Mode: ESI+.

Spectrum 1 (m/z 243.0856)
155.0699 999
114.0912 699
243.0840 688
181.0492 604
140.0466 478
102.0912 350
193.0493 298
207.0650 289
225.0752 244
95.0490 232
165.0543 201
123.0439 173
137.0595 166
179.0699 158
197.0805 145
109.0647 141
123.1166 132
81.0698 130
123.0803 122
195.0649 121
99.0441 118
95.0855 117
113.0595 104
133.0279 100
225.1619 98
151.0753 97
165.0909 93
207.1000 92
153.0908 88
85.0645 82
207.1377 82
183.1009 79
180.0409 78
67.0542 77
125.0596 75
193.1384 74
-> Precursor loses H2O to 225.0752, 2 H2O to 207.0650, CH2O2 to 197.0805, CH2O2 + H2O to 179.0699. Low-mass fragments fit 165.0909 C10H13O2+, 155.0699 C8H11O3+, 151.0753 C9H11O2+, 137.0595 C8H9O2+, 125.0596 C7H9O2+, 123.0803 C8H11O+, 123.0439 C7H7O2+, 113.0595 C6H9O2+, 109.0647 C7H9O+, 99.0441 C5H7O2+, 95.0855 C7H11+, 95.0490 C6H7O+, 85.0645 C5H9O+, 81.0698 C6H9+, 67.0542 C5H7+. RT 67 s.

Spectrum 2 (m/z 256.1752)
89.0596 999 C4H9O2+
239.1485 882 C10H23O6+ loss of NH3
133.0857 667 C6H13O3+
177.1121 111 C8H17O4+ loss of C2H9NO2
151.0963 79 C6H15O4+
99.0441 66 C5H7O2+
240.1517 54
111.0801 54 C7H11O+
81.0697 53 C6H9+
95.0489 51 C6H7O+
109.0648 49 C7H9O+
197.1031 48
95.0854 46 C7H11+
93.0698 42 C7H9+
238.1076 42
233.0598 42
97.0648 42 C6H9O+
239.1278 41
221.0804 38
123.0800 37
151.0763 36
87.0439 36
140.0680 35
195.1223 35
193.0857 35
221.1146 34
125.0593 34
69.0699 32
141.0909 31
179.1064 31
91.0542 31
137.0597 29
135.0804 28
111.0438 27
83.0854 27
85.0646 26
-> [M+NH4]+ of C10H22O6; best candidate, uncertain: pentaethylene glycol, OCCOCCOCCOCCOCCO. RT 60 s.
Candidates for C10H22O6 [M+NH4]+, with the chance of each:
pentaethylene glycol, OCCOCCOCCOCCOCCO, p=62%
not listed, p=38%

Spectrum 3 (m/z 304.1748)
113.0595 999 C6H9O2+ (piece *CCOC(=O)C(=C)C)
151.0388 43 C8H7O3+
69.0335 35
114.0630 28
114.0912 24
200.1645 23
118.0861 22
116.0706 21
-> [M+NH4]+ of C14H22O6, probably C=C(C)C(=O)OCCOCCOCCOC(=O)C(=C)C. Class: Carboxylic acids and derivatives. RT 65 s.
Candidates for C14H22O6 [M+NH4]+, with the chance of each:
C=C(C)C(=O)OCCOCCOCCOC(=O)C(=C)C, p=73%
not listed, p=27%

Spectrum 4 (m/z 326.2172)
89.0596 999 C4H9O2+
87.0439 940 C4H7O2+
133.0857 627 C6H13O3+
175.0963 367 C8H15O4+
302.9042 331
267.1213 322
70.0651 319
239.1484 267 C10H23O6+ loss of C4H9NO
217.0151 259
99.0438 252 C5H7O2+
123.0805 159 C8H11O+
137.0600 152 C8H9O2+
263.1483 150 C12H23O6+ loss of C2H9NO
156.0763 143
73.0281 139 C3H5O2+
125.0595 138 C7H9O2+
151.0755 136 C9H11O2+
284.8929 136
245.0102 135
109.0648 129 C7H9O+
283.1100 125
115.0866 124
121.1006 122 C9H13+
85.0647 121 C5H9O+
83.0489 120 C5H7O+
274.9096 119
152.0560 115 C4H10NO5+
121.0647 115 C8H9O+
81.0699 114 C6H9+
101.0596 102 C5H9O2+
299.1040 102
284.1455 100
123.0446 98 C7H7O2+
95.0491 97 C6H7O+
167.0693 97 C9H11O3+
107.0855 97 C8H11+
-> The ion is C14H32NO7+. A better scan would help confirm this. RT 64 s.

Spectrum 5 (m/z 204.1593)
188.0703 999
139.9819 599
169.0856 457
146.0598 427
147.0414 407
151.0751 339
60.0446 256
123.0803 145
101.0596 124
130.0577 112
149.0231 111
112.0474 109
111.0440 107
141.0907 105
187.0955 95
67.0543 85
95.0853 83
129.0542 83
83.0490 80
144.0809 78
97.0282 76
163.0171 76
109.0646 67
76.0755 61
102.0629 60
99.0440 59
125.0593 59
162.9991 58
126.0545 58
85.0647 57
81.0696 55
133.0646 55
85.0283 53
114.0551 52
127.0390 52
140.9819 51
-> Best ion formula, uncertain: C10H22NO3+. A better scan would help confirm this. Some main peaks are unassigned, so the spectrum may be mixed. RT 61 s.

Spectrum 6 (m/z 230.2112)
230.2111 999 C13H28NO2+ (precursor)
130.1225 323 C7H16NO+
90.0912 237 C4H12NO+
72.0807 218 C4H10N+
97.0647 153 C6H9O+
184.1157 152
212.0915 138
116.0705 123 C5H10NO2+
86.0963 110 C5H12N+
84.0443 75 C4H6NO+
118.0862 69 C5H12NO2+
184.0966 58
107.0853 58 C8H11+
114.0912 55 C6H12NO+
119.0898 50
139.0753 48
170.0900 47
111.0803 45 C7H11O+
146.0592 44
73.0840 43
85.0646 42 C5H9O+
61.0398 38
183.1130 37
81.0697 37 C6H9+
167.0701 36
85.0476 34
95.0854 31 C7H11+
125.0594 29
152.0791 27
191.0490 26
70.0650 26 C4H8N+
125.0961 24 C8H13O+
195.1006 24
175.0177 24
151.0753 24
111.0440 24
-> Best ion formula, uncertain: C13H28NO2+. RT 54 s.

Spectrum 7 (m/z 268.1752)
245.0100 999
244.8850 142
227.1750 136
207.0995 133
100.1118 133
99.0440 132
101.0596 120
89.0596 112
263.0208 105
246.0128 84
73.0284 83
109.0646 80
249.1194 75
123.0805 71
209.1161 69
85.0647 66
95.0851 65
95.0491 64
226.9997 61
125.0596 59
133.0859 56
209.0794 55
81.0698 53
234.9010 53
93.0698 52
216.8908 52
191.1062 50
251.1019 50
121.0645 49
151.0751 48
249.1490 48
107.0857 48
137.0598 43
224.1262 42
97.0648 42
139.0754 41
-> Best ion formula, uncertain: C11H26NO6+. A better scan would help confirm this. RT 67 s.

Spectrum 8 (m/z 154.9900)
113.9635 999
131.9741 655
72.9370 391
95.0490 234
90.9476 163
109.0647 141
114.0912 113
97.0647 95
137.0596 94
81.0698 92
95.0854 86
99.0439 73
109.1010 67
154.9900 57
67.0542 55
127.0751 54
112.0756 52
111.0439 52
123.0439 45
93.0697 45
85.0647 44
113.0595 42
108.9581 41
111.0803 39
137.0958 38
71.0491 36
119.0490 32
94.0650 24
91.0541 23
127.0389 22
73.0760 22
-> Reads as iron adduct ion (FeC4H7N2O+). RT 56 s.

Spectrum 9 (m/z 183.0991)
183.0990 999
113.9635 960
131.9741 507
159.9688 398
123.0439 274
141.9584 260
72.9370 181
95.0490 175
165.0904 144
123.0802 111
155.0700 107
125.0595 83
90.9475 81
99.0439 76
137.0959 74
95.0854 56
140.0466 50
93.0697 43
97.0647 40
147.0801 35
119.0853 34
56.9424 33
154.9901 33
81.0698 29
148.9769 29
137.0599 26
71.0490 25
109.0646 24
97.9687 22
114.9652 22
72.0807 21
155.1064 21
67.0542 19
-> Low-mass fragments fit 125.0595 C7H9O2+, 123.0439 C7H7O2+. RT 56 s.

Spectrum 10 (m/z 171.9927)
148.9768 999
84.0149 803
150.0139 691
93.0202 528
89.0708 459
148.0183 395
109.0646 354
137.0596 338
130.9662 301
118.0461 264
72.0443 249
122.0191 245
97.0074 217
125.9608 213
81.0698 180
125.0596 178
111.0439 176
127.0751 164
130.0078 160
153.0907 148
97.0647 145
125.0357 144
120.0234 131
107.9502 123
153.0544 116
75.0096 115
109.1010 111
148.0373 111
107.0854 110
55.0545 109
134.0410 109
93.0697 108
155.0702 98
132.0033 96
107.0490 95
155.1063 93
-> Reads as iron adduct ion (FeC4H8N2O2+). A better scan would help confirm this. RT 55 s.

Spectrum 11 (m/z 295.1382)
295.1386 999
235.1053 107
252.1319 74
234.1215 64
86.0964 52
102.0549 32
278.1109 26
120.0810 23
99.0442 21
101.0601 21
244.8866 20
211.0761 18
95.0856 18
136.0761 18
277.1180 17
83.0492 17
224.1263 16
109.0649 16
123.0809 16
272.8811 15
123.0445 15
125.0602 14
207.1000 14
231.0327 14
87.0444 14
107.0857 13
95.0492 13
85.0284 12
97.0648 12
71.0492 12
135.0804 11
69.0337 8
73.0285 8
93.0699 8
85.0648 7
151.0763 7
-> Precursor loses NH3 to 278.1109, HNCO to 252.1319. Low-mass fragments fit 135.0804 C9H11O+, 109.0649 C7H9O+, 107.0857 C8H11+, 102.0549 C4H8NO2+, 101.0601 C5H9O2+, 99.0442 C5H7O2+, 97.0648 C6H9O+, 95.0856 C7H11+, 95.0492 C6H7O+, 93.0699 C7H9+, 87.0444 C4H7O2+, 86.0964 C5H12N+, 85.0648 C5H9O+, 85.0284 C4H5O2+, 83.0492 C5H7O+, 73.0285 C3H5O2+, 71.0492 C4H7O+, 69.0337 C4H5O+. RT 65 s.

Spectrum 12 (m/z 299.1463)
299.1455 999 C13H24NaO6+ (precursor)
87.0440 229 C4H7O2+
281.1341 95
89.0597 72 C4H9O2+
99.0440 54 C5H7O2+
133.0858 48 C6H13O3+
259.0251 47
123.0800 41 C8H11O+
95.0492 41 C6H7O+
72.0806 35
231.0300 31
253.1274 31
81.0697 30 C6H9+
175.0959 29 C8H15O4+
95.0853 29 C7H11+
103.0386 28 C4H7O3+
74.0963 27
109.0644 26 C7H9O+
137.0593 25 C8H9O2+
199.0939 24 C8H16NaO4+
131.0701 23 C6H11O3+
251.1232 23
70.0651 22
213.0198 22
97.0646 22 C6H9O+
165.0905 22 C10H13O2+
259.0496 21
281.1053 18
239.1496 15 C10H23O6+ loss of C3HNa
111.0803 14 C7H11O+
135.0801 13 C9H11O+
139.0751 12 C8H11O2+
219.1214 12 C10H19O5+ loss of C3H5NaO
57.0702 12 C4H9+
107.0856 12 C8H11+
83.0491 12 C5H7O+
-> Likely formula C13H24O6 ([M+Na]+, ion C13H24NaO6+). A better scan would help confirm this. RT 64 s.

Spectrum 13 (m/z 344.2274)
87.0439 999 C4H7O2+
175.0962 517 C8H15O4+
163.0751 515 C10H11O2+
105.0333 297 C7H5O+
263.1487 257 C12H23O6+ loss of C2H11NO2
89.0596 193 C4H9O2+ (piece *CCOCCO)
70.0651 169
164.0787 133
133.0858 128 C6H13O3+ (piece *CCOCCOCCO)
112.0868 101
155.0927 74
131.0698 74 C6H11O3+
326.2168 68 C14H32NO7+ loss of H2O
327.2000 68 C14H31O8+ loss of NH3
173.0918 63
86.0963 63
172.1192 60
157.0858 58 C8H13O3+
72.0808 51
137.0596 42 C8H9O2+
95.0490 41 C6H7O+
106.0367 38
182.0272 37
176.1004 37
181.0490 35
-> [M+NH4]+ of C14H30O8, probably heptaethylene glycol, OCCOCCOCCOCCOCCOCCOCCO. RT 60 s.
Candidates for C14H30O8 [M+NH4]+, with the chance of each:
heptaethylene glycol, OCCOCCOCCOCCOCCOCCOCCO, p=75%
not listed, p=25%

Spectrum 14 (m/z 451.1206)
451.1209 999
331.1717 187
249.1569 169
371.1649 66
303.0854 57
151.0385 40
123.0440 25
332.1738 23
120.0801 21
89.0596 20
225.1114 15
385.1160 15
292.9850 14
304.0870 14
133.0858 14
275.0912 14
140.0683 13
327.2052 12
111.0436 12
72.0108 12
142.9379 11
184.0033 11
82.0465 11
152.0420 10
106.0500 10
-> Precursor loses SO3 to 371.1649. Low-mass fragments fit 133.0858 C6H13O3+, 123.0440 C7H7O2+, 120.0801 C8H10N+, 111.0436 C6H7O2+, 106.0500 C3H8NO3+, 89.0596 C4H9O2+. RT 64 s.

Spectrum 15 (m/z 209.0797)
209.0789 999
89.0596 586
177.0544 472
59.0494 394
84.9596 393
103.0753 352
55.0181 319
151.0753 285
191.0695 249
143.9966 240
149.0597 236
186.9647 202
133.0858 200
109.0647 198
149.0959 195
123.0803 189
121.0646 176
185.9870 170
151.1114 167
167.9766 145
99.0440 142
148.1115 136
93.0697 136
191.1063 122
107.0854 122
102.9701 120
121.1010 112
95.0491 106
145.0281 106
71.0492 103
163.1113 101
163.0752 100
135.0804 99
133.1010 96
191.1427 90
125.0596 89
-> Precursor loses H2O to 191.0695, CH4O to 177.0544, C2H4O2 to 149.0597, C3H2O3 to 123.0803. Low-mass fragments fit 151.0753 C9H11O2+, 149.0959 C10H13O+, 135.0804 C9H11O+, 133.1010 C10H13+, 133.0858 C6H13O3+, 125.0596 C7H9O2+, 123.0803 C8H11O+, 121.1010 C9H13+, 121.0646 C8H9O+, 109.0647 C7H9O+, 107.0854 C8H11+, 103.0753 C5H11O2+, 99.0440 C5H7O2+, 95.0491 C6H7O+, 93.0697 C7H9+, 89.0596 C4H9O2+, 71.0492 C4H7O+, 59.0494 C3H7O+, 55.0181 C3H3O+. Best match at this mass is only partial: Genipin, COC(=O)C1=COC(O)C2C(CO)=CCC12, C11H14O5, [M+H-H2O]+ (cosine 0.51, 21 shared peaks). RT 62 s.

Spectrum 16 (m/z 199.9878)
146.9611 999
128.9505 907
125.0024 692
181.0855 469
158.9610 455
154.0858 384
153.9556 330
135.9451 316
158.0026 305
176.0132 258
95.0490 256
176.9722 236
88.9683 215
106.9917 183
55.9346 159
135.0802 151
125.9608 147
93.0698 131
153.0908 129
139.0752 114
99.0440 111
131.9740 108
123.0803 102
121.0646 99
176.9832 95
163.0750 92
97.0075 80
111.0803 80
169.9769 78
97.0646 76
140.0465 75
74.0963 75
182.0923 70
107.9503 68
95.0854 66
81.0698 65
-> Reads as iron adduct ion (FeC5H8N2O3+). RT 66 s.

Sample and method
Acquired on: Q Exactive
Run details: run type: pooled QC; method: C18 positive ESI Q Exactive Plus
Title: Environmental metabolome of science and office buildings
Keywords: built environment
